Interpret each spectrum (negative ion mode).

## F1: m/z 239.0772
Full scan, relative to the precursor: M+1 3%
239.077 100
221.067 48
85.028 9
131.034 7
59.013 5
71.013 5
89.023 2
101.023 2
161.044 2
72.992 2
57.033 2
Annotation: Losses from the precursor: H2O to 221.067, C6H12O6 to 59.013. It comes off at 11.5 min.

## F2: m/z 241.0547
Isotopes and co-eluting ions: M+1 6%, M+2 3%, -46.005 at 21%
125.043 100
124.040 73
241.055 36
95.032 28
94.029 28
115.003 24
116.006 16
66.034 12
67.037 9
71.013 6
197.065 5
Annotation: The ion is C10H10NO6-. What was isolated is the M+1 isotope of that ion. It comes off at 11.6 min.

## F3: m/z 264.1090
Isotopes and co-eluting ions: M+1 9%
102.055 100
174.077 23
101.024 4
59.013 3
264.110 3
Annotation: Tentative composition C10H18NO7-. It comes off at 11.9 min.

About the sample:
Organism: Homo sapiens
MS platform: Thermo Q Exactive HF hybrid Orbitrap
Sample: clinical group: peanut allergic; material: feces; time: infancy; chromatography: HILIC; SeQuant ZIC-pHILIC (150 x 2.1 mm,5um); allergic infant: Allergic infant
Data set: Stool global metabolite levels in peanut allergy (Part 2)
